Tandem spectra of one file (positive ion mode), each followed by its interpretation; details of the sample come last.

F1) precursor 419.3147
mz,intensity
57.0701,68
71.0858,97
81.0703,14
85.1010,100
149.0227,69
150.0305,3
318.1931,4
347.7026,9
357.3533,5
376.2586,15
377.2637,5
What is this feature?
Tentative formulas, best first: C26H43O4+ (80% of fragment height). Assuming C26H43O4+: main product ions: 149.0227 C8H5O3+, 85.1010 C6H13+, 81.0703 C6H9+, 71.0858 C5H11+, 57.0701 C4H9+. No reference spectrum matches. Observed at 9.3 min.

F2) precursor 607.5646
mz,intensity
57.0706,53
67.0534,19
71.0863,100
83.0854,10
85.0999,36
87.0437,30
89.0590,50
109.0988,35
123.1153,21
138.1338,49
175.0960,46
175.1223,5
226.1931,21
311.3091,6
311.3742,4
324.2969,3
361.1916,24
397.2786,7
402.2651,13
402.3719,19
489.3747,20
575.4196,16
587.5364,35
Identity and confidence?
Ion formula probably C39H75O4+. Observed at 9.2 min.
Peak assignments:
- 175.0960: C8H15O4+
- 87.0437: C4H7O2+
- 83.0854: C6H11+
- 71.0863: C5H11+
- 67.0534: C5H7+
- 57.0706: C4H9+

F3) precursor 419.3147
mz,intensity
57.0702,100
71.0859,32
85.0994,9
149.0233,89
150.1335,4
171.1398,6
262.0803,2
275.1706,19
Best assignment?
Tentative formulas, best first: C26H43O4+ (62% of fragment height). If right, neutral C26H42O4, [M+H]+. Assuming C26H43O4+: peaks explained: 149.0233 C8H5O3+, 71.0859 C5H11+, 57.0702 C4H9+. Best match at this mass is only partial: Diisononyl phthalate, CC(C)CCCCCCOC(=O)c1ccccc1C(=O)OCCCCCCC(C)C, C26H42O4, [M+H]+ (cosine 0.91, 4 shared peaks). Observed at 9.3 min.

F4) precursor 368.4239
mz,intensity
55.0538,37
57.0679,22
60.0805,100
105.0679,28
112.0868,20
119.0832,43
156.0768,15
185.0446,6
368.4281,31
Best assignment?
By mass alone: 60.0805 C3H10N+, 55.0538 C4H7+. No confident formula. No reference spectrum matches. Observed at 9.2 min.

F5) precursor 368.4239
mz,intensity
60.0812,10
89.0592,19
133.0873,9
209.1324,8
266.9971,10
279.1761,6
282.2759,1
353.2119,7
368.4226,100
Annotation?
By mass alone: 89.0592 C4H9O2+, 60.0812 C3H10N+. Commonly read as 89.0592 (polyethylene glycol unit), though other structures fit. No confident formula. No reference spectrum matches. Observed at 9.3 min.

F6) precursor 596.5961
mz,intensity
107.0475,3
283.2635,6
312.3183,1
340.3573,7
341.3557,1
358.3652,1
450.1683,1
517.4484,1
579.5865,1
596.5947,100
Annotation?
The ion is C38H78NO3+. This scan alone may not settle the call. Confidence 0.97. Observed at 9.2 min.
Peak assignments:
- 596.5947: C38H78NO3+ (precursor)
- 340.3573: C22H46NO+
- 283.2635: C18H35O2+

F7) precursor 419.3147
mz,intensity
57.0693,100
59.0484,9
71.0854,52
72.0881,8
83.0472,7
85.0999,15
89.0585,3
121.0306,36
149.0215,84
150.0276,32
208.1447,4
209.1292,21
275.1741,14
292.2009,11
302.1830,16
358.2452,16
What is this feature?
The ion is C26H43O4+. This scan alone may not settle the call. Much of the strong signal is not assigned to this ion. Observed at 9.2 min.

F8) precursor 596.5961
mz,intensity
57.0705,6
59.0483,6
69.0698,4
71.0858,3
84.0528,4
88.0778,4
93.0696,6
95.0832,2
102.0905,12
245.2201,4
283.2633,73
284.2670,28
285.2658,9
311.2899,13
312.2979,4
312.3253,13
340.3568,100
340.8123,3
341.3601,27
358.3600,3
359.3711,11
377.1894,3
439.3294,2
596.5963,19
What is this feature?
Ion formula probably C38H78NO3+. Confidence 0.59. Observed at 9.3 min.
Peak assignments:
- 596.5963: C38H78NO3+ (precursor)
- 340.3568: C22H46NO+
- 312.3253: C20H42NO+
- 283.2633: C18H35O2+
- 102.0905: C5H12NO+
- 93.0696: C7H9+
- 69.0698: C5H9+
- 59.0483: C3H7O+
- 57.0705: C4H9+

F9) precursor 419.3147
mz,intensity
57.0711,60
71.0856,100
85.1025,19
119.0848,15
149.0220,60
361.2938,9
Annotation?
The ion is C26H43O4+. This scan alone may not settle the call. Observed at 9.2 min.

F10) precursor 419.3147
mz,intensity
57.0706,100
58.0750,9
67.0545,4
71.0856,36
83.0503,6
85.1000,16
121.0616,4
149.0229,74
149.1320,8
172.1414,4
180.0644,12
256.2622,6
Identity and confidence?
Tentative formulas, best first: C26H43O4+ (58% of fragment height). If right, neutral C26H42O4, [M+H]+. Assuming C26H43O4+: main product ions: 149.1320 C11H17+, 149.0229 C8H5O3+, 71.0856 C5H11+, 57.0706 C4H9+. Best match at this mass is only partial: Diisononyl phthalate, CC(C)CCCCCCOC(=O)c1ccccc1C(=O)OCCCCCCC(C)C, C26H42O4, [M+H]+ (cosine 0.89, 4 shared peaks). Observed at 9.3 min.

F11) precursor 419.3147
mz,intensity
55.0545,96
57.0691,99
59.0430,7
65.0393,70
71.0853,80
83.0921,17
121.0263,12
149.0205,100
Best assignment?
Tentatively Diisononyl phthalate, CC(C)CCCCCCOC(=O)c1ccccc1C(=O)OCCCCCCC(C)C or a related isomer (C26H42O4, [M+H]+). Likely class: Benzene and substituted derivatives. Confidence 0.57. Observed at 9.2 min.
Structure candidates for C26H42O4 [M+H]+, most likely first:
- Diisononyl phthalate, CC(C)CCCCCCOC(=O)c1ccccc1C(=O)OCCCCCCC(C)C (57%)
- CC(C)CCCCCCCOC(=O)c1ccccc1C(=O)OCCCCCC(C)C (6%)
- Dinonyl phthalate, CCCCCCCCCOC(=O)c1ccccc1C(=O)OCCCCCCCCC (5%)
- Bis(3,5,5-trimethylhexyl) phthalate, CC(CCOC(=O)c1ccccc1C(=O)OCCC(C)CC(C)(C)C)CC(C)(C)C (5%)
- CC(C)CCCCCCCCOC(=O)c1ccccc1C(=O)OCCCCC(C)C (4%)
- other (23%)
Peak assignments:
- 71.0853: C5H11+
- 65.0393: C5H5+
- 57.0691: C4H9+
- 55.0545: C4H7+

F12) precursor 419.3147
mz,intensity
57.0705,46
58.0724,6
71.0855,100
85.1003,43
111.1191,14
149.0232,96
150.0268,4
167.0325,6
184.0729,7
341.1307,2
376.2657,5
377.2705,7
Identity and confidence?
Tentative formulas, best first: C26H43O4+ (71% of fragment height). If right, neutral C26H42O4, [M+H]+. Assuming C26H43O4+: peaks explained: 377.2705 C23H37O4+, 149.0232 C8H5O3+, 85.1003 C6H13+, 71.0855 C5H11+, 57.0705 C4H9+. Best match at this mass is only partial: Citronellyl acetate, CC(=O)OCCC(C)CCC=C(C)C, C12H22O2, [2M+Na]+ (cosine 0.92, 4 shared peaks). Observed at 9.2 min.

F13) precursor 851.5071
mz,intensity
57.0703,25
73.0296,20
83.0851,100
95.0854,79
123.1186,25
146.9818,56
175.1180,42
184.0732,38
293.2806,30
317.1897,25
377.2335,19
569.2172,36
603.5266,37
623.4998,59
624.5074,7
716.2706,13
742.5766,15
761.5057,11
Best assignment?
By mass alone: 95.0854 C7H11+, 83.0851 C6H11+, 57.0703 C4H9+. No confident formula. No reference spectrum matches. Observed at 9.3 min.

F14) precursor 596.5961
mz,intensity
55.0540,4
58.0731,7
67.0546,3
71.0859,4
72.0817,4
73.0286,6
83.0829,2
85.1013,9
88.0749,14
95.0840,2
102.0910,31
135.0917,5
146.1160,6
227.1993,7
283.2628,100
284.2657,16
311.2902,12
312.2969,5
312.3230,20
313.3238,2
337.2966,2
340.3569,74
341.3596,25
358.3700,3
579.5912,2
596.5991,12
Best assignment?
Ion formula probably C38H78NO3+. Confidence 0.59. Observed at 9.3 min.
Peak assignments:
- 596.5991: C38H78NO3+ (precursor)
- 340.3569: C22H46NO+
- 283.2628: C18H35O2+
- 227.1993: C14H27O2+
- 102.0910: C5H12NO+
- 88.0749: C4H10NO+
- 85.1013: C6H13+
- 73.0286: C3H5O2+

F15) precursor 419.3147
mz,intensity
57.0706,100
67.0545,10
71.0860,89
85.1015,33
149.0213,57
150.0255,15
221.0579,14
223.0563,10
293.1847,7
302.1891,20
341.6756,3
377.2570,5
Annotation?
By mass alone: 85.1015 C6H13+, 71.0860 C5H11+, 67.0545 C5H7+, 57.0706 C4H9+. No confident formula. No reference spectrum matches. Observed at 9.2 min.

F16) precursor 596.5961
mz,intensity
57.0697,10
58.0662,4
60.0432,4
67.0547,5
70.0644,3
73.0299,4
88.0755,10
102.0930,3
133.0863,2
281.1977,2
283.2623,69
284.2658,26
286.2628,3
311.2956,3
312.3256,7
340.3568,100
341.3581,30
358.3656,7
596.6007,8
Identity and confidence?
Ion formula probably C38H78NO3+. Confidence 0.59. Observed at 9.2 min.
Peak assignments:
- 596.6007: C38H78NO3+ (precursor)
- 340.3568: C22H46NO+
- 312.3256: C20H42NO+
- 283.2623: C18H35O2+
- 88.0755: C4H10NO+
- 67.0547: C5H7+
- 57.0697: C4H9+

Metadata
Instrument: 6545 Q-TOF LC/MS
Run type: blank
Method: Agilent 6545 Q-TOF LC/MS
Study: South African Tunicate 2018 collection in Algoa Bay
